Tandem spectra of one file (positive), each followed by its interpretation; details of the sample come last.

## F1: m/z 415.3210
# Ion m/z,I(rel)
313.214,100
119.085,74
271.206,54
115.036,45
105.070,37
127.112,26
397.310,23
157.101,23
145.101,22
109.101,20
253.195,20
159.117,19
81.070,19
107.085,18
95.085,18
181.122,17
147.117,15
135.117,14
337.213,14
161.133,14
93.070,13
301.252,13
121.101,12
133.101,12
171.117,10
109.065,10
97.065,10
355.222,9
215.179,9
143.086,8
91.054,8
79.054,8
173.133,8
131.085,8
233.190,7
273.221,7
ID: Likely formula C27H42O3 ([M+H]+, ion C27H43O3+). tR 418 s.
Structure candidates for C27H42O3 [M+H]+, most likely first: Smilagenone, CC1CCC2(OC1)OC1CC3C4CCC5CC(=O)CCC5(C)C4CCC3(C)C1C2C: 0.14; CC1CCC2(OC1)OC1C(=O)C3C4CCC5CCCCC5(C)C4CCC3(C)C1C2C: 0.06; CC1CCC2(OC1)OC1CC3C4CC(O)C5CC=CCC5(C)C4CCC3(C)C1C2C: 0.04; CC1CCC2(OC1)OC1CC3C4CCC5CCCCC5(C)C4C(=O)CC3(C)C1C2C: 0.04; other: 0.72
Fragment ions: 79.054 = C6H7+; 81.070 = C6H9+; 91.054 = C7H7+; 93.070 = C7H9+; 95.085 = C7H11+; 97.065 = C6H9O+; 105.070 = C8H9+; 107.085 = C8H11+; 109.065 = C7H9O+; 109.101 = C8H13+; 119.085 = C9H11+; 127.112 = C8H15O+; 131.085 = C10H11+; 143.086 = C11H11+; 145.101 = C11H13+; 147.117 = C11H15+; 157.101 = C12H13+; 159.117 = C12H15+; 161.133 = C12H17+; 171.117 = C13H15+; 173.133 = C13H17+; 181.122 = C11H17O2+; 215.179 = C16H23+; 233.190 = C16H25O+; 253.195 = C19H25+; 271.206 = C19H27O+; 273.221 = C19H29O+; 301.252 = C21H33O+; 397.310 = C27H41O2+ (loss of H2O)

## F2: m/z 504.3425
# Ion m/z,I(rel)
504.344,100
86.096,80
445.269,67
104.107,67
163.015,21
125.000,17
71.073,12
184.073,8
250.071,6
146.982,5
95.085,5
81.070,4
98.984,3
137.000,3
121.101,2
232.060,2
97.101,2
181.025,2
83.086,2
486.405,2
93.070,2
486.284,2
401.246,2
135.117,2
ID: Likely the lipid LPC O-16:0 (C24H52NO6P, [M+Na]+). tR 424 s.
Fragment ions: 81.070 = C6H9+; 86.096 = C5H12N+; 95.085 = C7H11+; 104.107 = C5H14NO+; 146.982 = C2H5NaO4P+; 445.269 = C21H43NaO6P+ (loss of C3H9N); 504.344 = C24H52NNaO6P+ precursor

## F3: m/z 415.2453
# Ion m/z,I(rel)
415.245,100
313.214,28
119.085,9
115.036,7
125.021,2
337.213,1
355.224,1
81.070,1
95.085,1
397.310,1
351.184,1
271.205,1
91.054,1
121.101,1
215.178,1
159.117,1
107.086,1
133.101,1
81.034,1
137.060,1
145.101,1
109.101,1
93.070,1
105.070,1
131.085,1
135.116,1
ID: Likely formula C23H36O5 ([M+Na]+, ion C23H36NaO5+). tR 431 s.
Fragment ions: 115.036 = C3H8NaO3+; 119.085 = C9H11+; 125.021 = C4H6NaO3+; 313.214 = C19H30NaO2+; 337.213 = C21H30NaO2+ (loss of C2H6O3); 355.224 = C21H32NaO3+ (loss of C2H4O2); 415.245 = C23H36NaO5+ precursor

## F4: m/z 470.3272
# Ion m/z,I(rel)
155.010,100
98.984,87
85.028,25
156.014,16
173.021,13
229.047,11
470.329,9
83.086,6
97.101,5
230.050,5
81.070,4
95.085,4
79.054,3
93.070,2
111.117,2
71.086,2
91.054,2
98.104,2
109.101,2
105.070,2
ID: Composition C29H44NO4+; not identified further. This scan alone may not settle the call. Much of the strong signal is not assigned to this ion. tR 431 s.

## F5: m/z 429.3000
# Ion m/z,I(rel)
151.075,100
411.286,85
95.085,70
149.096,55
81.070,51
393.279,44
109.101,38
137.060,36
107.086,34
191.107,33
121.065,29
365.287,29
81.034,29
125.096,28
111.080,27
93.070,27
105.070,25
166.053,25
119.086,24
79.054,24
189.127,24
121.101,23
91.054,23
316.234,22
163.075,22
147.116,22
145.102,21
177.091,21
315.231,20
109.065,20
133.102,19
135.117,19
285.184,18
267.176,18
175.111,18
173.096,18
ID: Mass differences fit 2 H2O to 393.279. Fragments with one fitting formula: 149.096 C10H13O+, 145.102 C11H13+, 125.096 C8H13O+, 121.065 C8H9O+, 119.086 C9H11+, 111.080 C7H11O+, 109.101 C8H13+, 109.065 C7H9O+, 107.086 C8H11+, 105.070 C8H9+, 95.085 C7H11+, 93.070 C7H9+, 91.054 C7H7+, 81.070 C6H9+, 81.034 C5H5O+, 79.054 C6H7+. Commonly read as 91.054 (benzyl or tropylium), though other structures fit. tR 434 s.

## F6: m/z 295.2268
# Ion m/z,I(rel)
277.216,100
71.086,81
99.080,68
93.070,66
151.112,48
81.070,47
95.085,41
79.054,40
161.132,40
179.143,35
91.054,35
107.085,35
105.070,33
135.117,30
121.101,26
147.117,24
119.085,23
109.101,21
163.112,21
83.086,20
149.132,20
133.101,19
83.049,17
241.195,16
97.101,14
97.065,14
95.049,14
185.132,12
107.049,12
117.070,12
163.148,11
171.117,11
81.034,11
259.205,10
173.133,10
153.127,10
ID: Likely formula C18H30O3 ([M+H]+, ion C18H31O3+). Class: Fatty Acyls. tR 439 s.
Fragment ions: 71.086 = C5H11+; 79.054 = C6H7+; 81.034 = C5H5O+; 81.070 = C6H9+; 83.049 = C5H7O+; 83.086 = C6H11+; 91.054 = C7H7+; 93.070 = C7H9+; 95.049 = C6H7O+; 95.085 = C7H11+; 97.065 = C6H9O+; 97.101 = C7H13+; 99.080 = C6H11O+; 105.070 = C8H9+; 107.049 = C7H7O+; 107.085 = C8H11+; 109.101 = C8H13+; 117.070 = C9H9+; 119.085 = C9H11+; 147.117 = C11H15+; 149.132 = C11H17+; 151.112 = C10H15O+; 153.127 = C10H17O+; 161.132 = C12H17+; 163.112 = C11H15O+; 163.148 = C12H19+; 179.143 = C12H19O+; 241.195 = C18H25+ (loss of 3 H2O); 259.205 = C18H27O+ (loss of 2 H2O); 277.216 = C18H29O2+ (loss of H2O)

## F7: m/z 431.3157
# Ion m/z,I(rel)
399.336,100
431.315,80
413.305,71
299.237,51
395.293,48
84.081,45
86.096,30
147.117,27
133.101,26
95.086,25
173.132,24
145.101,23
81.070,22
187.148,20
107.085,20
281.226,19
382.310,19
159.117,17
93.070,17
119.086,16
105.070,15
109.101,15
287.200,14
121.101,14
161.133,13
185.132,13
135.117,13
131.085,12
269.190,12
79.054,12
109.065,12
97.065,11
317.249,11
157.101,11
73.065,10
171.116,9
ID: Mass differences fit H2O to 413.305, 2 H2O to 395.293. Fragments with one fitting formula: 173.132 C13H17+, 171.116 C13H15+, 161.133 C12H17+, 159.117 C12H15+, 157.101 C12H13+, 147.117 C11H15+, 145.101 C11H13+, 131.085 C10H11+, 119.086 C9H11+, 109.101 C8H13+, 109.065 C7H9O+, 107.085 C8H11+, 105.070 C8H9+, 97.065 C6H9O+, 95.086 C7H11+, 93.070 C7H9+, 86.096 C5H12N+, 84.081 C5H10N+, 81.070 C6H9+, 79.054 C6H7+, 73.065 C4H9O+. Commonly read as 86.096 (leucine or isoleucine immonium), 84.081 (lysine or pipecolate immonium), though other structures fit. tR 444 s.

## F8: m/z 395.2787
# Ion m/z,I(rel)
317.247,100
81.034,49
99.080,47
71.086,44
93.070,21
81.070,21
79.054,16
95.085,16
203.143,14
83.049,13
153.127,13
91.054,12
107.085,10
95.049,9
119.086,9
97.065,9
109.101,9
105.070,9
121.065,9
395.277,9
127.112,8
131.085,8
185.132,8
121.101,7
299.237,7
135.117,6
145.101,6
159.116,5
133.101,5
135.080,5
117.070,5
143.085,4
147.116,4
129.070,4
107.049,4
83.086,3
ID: Tentative composition C23H39O5+. Another ion of the same compound would help confirm this. tR 448 s.
Fragment ions: 71.086 = C5H11+; 79.054 = C6H7+; 81.034 = C5H5O+; 81.070 = C6H9+; 83.049 = C5H7O+; 91.054 = C7H7+; 93.070 = C7H9+; 95.049 = C6H7O+; 95.085 = C7H11+; 97.065 = C6H9O+; 99.080 = C6H11O+; 105.070 = C8H9+; 107.085 = C8H11+; 109.101 = C8H13+; 117.070 = C9H9+; 119.086 = C9H11+; 121.065 = C8H9O+; 127.112 = C8H15O+; 131.085 = C10H11+; 135.080 = C9H11O+; 143.085 = C11H11+; 145.101 = C11H13+; 147.116 = C11H15+; 153.127 = C10H17O+; 159.116 = C12H15+; 185.132 = C14H17+; 203.143 = C14H19O+; 299.237 = C21H31O+ (loss of C2H8O4); 317.247 = C21H33O2+ (loss of C2H6O3); 395.277 = C23H39O5+ precursor

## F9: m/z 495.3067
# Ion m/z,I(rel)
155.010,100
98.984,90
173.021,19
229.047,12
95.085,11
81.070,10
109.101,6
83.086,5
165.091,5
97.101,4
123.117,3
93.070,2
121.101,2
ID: Likely formula C24H47O8P ([M+H]+, ion C24H48O8P+). Class: Glycerophospholipids. tR 452 s.
Fragment ions: 81.070 = C6H9+; 83.086 = C6H11+; 95.085 = C7H11+; 97.101 = C7H13+; 98.984 = H4O4P+; 109.101 = C8H13+; 155.010 = C3H8O5P+; 165.091 = C10H13O2+; 173.021 = C3H10O6P+; 229.047 = C6H14O7P+

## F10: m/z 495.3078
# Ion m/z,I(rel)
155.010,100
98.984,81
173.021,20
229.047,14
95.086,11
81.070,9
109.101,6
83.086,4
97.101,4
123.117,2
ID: Likely formula C24H47O8P ([M+H]+, ion C24H48O8P+). Class: Glycerophospholipids. tR 453 s.
Fragment ions: 81.070 = C6H9+; 83.086 = C6H11+; 95.086 = C7H11+; 98.984 = H4O4P+; 109.101 = C8H13+; 155.010 = C3H8O5P+; 173.021 = C3H10O6P+; 229.047 = C6H14O7P+

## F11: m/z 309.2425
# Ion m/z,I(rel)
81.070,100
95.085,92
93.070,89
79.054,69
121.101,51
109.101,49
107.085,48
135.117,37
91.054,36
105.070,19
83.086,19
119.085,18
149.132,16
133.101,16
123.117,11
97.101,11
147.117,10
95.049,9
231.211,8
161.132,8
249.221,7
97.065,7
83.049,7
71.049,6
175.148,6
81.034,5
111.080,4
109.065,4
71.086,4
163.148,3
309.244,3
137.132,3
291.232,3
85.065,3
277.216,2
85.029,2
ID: Tentatively the lipid MG 16:2 (C19H34O4, [M+H-H2O]+). tR 459 s.
Fragment ions: 71.049 = C4H7O+; 79.054 = C6H7+; 81.034 = C5H5O+; 81.070 = C6H9+; 83.049 = C5H7O+; 83.086 = C6H11+; 91.054 = C7H7+; 93.070 = C7H9+; 95.049 = C6H7O+; 95.085 = C7H11+; 97.065 = C6H9O+; 97.101 = C7H13+; 105.070 = C8H9+; 107.085 = C8H11+; 109.101 = C8H13+; 119.085 = C9H11+; 147.117 = C11H15+; 149.132 = C11H17+; 161.132 = C12H17+; 175.148 = C13H19+; 231.211 = C17H27+ (loss of C2H6O3); 249.221 = C17H29O+ (loss of C2H4O2); 309.244 = C19H33O3+ precursor

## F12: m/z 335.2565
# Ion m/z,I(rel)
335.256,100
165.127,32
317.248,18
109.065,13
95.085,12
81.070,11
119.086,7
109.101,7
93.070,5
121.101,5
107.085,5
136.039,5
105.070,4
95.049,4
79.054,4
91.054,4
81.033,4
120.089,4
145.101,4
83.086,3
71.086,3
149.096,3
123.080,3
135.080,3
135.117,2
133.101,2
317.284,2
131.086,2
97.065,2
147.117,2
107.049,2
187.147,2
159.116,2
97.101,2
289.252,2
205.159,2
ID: Likely formula C21H34O3 ([M+H]+, ion C21H35O3+). tR 463 s.
Fragment ions: 71.086 = C5H11+; 79.054 = C6H7+; 81.033 = C5H5O+; 81.070 = C6H9+; 83.086 = C6H11+; 91.054 = C7H7+; 93.070 = C7H9+; 95.049 = C6H7O+; 95.085 = C7H11+; 97.065 = C6H9O+; 97.101 = C7H13+; 105.070 = C8H9+; 107.049 = C7H7O+; 107.085 = C8H11+; 109.065 = C7H9O+; 109.101 = C8H13+; 119.086 = C9H11+; 123.080 = C8H11O+; 131.086 = C10H11+; 135.080 = C9H11O+; 145.101 = C11H13+; 147.117 = C11H15+; 149.096 = C10H13O+; 159.116 = C12H15+; 165.127 = C11H17O+; 205.159 = C14H21O+; 289.252 = C20H33O+ (loss of CH2O2); 317.248 = C21H33O2+ (loss of H2O); 335.256 = C21H35O3+ precursor

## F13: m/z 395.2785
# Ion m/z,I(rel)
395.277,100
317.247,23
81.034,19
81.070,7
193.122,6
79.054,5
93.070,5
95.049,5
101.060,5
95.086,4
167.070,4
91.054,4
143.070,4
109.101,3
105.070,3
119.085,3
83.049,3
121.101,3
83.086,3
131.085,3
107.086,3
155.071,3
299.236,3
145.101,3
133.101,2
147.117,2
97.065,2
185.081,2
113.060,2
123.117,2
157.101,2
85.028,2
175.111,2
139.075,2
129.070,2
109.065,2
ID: Formula candidates: C23H39O5+, score 0.76. If C23H39O5+: peaks explained: 317.247 C21H33O2+, 299.236 C21H31O+, 193.122 C12H17O2+, 185.081 C9H13O4+, 175.111 C12H15O+, 167.070 C9H11O3+, 157.101 C12H13+, 155.071 C8H11O3+, 147.117 C11H15+, 145.101 C11H13+, 143.070 C7H11O3+, 139.075 C8H11O2+, 131.085 C10H11+, 129.070 C10H9+, 119.085 C9H11+, 113.060 C6H9O2+, 109.101 C8H13+, 109.065 C7H9O+, 107.086 C8H11+, 105.070 C8H9+, 101.060 C5H9O2+, 97.065 C6H9O+, 95.086 C7H11+, 95.049 C6H7O+, 93.070 C7H9+, 91.054 C7H7+, 85.028 C4H5O2+, 83.086 C6H11+, 83.049 C5H7O+, 81.070 C6H9+, 81.034 C5H5O+, 79.054 C6H7+. tR 463 s.

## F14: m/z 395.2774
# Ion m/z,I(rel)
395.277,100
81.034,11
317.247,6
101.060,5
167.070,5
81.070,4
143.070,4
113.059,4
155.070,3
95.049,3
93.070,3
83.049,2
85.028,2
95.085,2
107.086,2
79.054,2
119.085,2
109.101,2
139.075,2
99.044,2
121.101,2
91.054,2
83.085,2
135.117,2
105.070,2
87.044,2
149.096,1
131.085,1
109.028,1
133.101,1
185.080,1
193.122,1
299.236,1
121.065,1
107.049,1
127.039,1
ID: Fragments with one fitting formula: 155.070 C8H11O3+, 149.096 C10H13O+, 143.070 C7H11O3+, 131.085 C10H11+, 127.039 C6H7O3+, 121.065 C8H9O+, 119.085 C9H11+, 113.059 C6H9O2+, 109.101 C8H13+, 107.086 C8H11+, 107.049 C7H7O+, 105.070 C8H9+, 101.060 C5H9O2+, 99.044 C5H7O2+, 95.085 C7H11+, 95.049 C6H7O+, 93.070 C7H9+, 91.054 C7H7+, 87.044 C4H7O2+, 85.028 C4H5O2+, 83.085 C6H11+, 83.049 C5H7O+, 81.070 C6H9+, 81.034 C5H5O+, 79.054 C6H7+. Commonly read as 91.054 (benzyl or tropylium), though other structures fit. tR 464 s.

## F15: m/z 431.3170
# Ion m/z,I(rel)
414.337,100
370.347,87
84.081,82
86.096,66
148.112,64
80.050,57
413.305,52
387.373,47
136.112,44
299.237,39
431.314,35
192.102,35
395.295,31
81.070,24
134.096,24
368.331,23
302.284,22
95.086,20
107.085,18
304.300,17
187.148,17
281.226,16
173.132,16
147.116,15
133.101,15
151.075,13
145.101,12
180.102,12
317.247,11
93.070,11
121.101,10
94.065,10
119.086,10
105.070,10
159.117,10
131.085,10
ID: Mass differences fit 2 H2O to 395.295. Fragments with one fitting formula: 173.132 C13H17+, 159.117 C12H15+, 148.112 C10H14N+, 147.116 C11H15+, 145.101 C11H13+, 136.112 C9H14N+, 134.096 C9H12N+, 131.085 C10H11+, 119.086 C9H11+, 107.085 C8H11+, 105.070 C8H9+, 95.086 C7H11+, 94.065 C6H8N+, 93.070 C7H9+, 86.096 C5H12N+, 84.081 C5H10N+, 81.070 C6H9+, 80.050 C5H6N+. Commonly read as 86.096 (leucine or isoleucine immonium), 84.081 (lysine or pipecolate immonium), though other structures fit. tR 466 s.

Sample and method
Organisms in the study include: Homo sapiens, Solanum lycopersicum
Mass spectrometer: Q Exactive
This injection: method: C18 chromatography, positive mode, Q Exactive; material: human fecal extract; group: mixture percent fecal 1_fecal 2_tomato_serum: 100_0_0_0; extract: 70/30 methanol/water, SPE
Project: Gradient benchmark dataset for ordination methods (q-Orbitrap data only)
